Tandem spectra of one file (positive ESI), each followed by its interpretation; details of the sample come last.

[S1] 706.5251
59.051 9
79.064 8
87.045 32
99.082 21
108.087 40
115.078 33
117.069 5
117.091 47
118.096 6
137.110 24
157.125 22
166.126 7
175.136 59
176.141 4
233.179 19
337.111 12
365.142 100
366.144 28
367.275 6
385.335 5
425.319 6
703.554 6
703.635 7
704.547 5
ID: Best ion formula, uncertain: C41H73NO6P+. Another ion of the same compound would help confirm this. Elutes at 9.2 min.

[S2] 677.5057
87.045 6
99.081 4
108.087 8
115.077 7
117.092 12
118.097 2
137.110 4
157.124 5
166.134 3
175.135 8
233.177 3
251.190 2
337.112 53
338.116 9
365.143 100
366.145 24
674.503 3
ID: Best ion formula, uncertain: C37H70N2NaO7+. This scan alone may not settle the call. Elutes at 9.0 min.

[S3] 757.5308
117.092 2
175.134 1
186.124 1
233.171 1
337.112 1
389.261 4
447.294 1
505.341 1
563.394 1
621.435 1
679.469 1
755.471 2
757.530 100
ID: Best ion formula, uncertain: C42H75N2NaO6P+. Another ion of the same compound would help confirm this. Confidence 0.77. Elutes at 9.4 min.
Peak formulas, by exact mass: 757.530 = precursor | 447.294 = C20H45N2NaO5P+ | 186.124 = C11H17NNa+ | 175.134 = C9H19O3+ | 117.092 = C6H13O2+

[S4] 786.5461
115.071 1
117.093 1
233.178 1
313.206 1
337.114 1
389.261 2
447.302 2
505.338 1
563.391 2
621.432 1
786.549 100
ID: Tentatively the lipid PC O-36:6 (C44H78NO7P, [M+Na]+). Another ion of the same compound would help confirm this. Confidence 0.64. Elutes at 9.5 min.
Peak formulas, by exact mass: 786.549 = precursor | 117.093 = C6H13O2+

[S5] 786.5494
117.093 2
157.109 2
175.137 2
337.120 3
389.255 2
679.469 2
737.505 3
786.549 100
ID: Tentatively the lipid PC O-36:6 (C44H78NO7P, [M+Na]+). Another ion of the same compound would help confirm this. Confidence 0.56. Elutes at 9.5 min.

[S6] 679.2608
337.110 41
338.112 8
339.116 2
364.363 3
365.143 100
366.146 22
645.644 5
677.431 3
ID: Ranked ion formulas (unconfirmed): C33H43O15+ 0.33. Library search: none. Elutes at 9.3 min.

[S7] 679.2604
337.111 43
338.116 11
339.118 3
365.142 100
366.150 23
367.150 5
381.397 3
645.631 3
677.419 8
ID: Ranked ion formulas (unconfirmed): C33H43O15+ 0.36. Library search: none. Elutes at 9.3 min.

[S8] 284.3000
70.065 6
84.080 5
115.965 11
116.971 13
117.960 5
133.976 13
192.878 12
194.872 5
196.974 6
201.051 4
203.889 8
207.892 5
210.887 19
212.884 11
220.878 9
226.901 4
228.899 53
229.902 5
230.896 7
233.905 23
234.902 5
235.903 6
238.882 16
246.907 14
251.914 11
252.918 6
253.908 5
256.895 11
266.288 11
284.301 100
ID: Likely inorganic or metal-containing ion. Confidence 0.80. Elutes at 9.2 min.

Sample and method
Sample origin: Homo sapiens
Instrument: maXis
Preparation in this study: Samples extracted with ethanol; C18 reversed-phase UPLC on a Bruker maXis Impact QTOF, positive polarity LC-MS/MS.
Clinical group: healthy late preterm infant
Method: C18 RP-UPLC maXis Impact positive mode
Material: skin swab
Tags: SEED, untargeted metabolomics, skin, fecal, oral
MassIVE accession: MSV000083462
